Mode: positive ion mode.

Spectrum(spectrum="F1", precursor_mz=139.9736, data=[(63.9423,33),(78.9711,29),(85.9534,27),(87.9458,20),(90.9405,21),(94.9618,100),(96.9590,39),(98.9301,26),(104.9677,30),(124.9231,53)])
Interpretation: Likely inorganic or metal-containing ion. RT = 1.1 min

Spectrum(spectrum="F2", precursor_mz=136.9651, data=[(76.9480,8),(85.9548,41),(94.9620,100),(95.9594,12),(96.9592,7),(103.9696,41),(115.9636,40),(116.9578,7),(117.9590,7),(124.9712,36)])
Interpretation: Likely inorganic or metal-containing ion. RT = 1.1 min

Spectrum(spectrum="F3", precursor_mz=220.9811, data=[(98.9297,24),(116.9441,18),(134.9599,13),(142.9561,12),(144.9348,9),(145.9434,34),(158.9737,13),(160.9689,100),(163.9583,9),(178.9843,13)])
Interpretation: Likely inorganic or metal-containing ion. RT = 1.2 min

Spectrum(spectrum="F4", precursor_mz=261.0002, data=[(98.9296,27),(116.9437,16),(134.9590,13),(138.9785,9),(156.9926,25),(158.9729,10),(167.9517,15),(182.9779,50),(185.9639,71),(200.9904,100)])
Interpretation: Likely inorganic or metal-containing ion. RT = 1.2 min

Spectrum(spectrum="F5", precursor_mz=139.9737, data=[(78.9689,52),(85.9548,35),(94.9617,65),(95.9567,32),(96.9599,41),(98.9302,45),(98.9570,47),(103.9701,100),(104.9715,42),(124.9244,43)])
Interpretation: Likely inorganic or metal-containing ion. RT = 1.2 min

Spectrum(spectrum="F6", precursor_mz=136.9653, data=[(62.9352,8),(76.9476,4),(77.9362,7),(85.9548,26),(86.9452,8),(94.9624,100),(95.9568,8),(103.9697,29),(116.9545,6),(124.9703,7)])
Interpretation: Likely inorganic or metal-containing ion. RT = 1.2 min

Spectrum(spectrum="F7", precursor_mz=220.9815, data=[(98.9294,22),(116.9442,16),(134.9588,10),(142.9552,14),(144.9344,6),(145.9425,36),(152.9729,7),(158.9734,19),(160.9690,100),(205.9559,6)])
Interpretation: Likely inorganic or metal-containing ion. RT = 1.2 min

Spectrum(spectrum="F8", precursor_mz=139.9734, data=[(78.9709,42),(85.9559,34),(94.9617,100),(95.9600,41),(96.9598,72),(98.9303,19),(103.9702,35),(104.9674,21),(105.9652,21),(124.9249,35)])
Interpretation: Likely inorganic or metal-containing ion. RT = 1.2 min

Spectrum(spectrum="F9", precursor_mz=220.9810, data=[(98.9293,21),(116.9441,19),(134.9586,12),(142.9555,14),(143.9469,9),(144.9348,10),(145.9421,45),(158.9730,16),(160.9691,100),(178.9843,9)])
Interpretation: Likely inorganic or metal-containing ion. RT = 1.2 min

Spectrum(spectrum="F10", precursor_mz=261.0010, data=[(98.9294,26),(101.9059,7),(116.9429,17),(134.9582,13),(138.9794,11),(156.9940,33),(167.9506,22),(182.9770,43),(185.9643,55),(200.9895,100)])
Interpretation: Likely inorganic or metal-containing ion. RT = 1.2 min

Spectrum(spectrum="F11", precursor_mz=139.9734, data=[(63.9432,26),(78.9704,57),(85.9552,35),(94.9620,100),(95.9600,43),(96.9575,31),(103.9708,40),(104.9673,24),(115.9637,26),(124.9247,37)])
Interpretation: Likely inorganic or metal-containing ion. RT = 1.2 min

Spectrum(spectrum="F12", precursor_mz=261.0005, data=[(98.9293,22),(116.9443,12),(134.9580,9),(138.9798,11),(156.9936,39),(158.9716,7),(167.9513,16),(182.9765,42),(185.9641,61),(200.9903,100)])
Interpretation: Likely inorganic or metal-containing ion. RT = 1.3 min

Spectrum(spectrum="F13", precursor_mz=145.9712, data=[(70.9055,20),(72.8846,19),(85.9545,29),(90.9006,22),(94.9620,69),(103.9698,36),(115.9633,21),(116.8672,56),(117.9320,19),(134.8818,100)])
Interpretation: Likely inorganic or metal-containing ion. RT = 1.3 min

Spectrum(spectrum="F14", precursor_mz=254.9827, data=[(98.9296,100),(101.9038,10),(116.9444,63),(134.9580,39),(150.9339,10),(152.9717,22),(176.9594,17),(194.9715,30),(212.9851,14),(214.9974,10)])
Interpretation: Likely inorganic or metal-containing ion. RT = 1.3 min

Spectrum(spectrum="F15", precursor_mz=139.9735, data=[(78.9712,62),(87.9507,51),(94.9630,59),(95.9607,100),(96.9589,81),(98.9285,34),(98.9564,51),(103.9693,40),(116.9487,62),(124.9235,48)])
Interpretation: Likely inorganic or metal-containing ion. RT = 1.3 min

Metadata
Sample origin: Bacteroides thetaiotaomicron
Instrument: impact HD
Setting: anaerobic
Time: 48 h
Strain: VPI-5482
Treatment: no supplement (control)
Extract: 50% methanol-water
Medium: diluted BHI
Dataset: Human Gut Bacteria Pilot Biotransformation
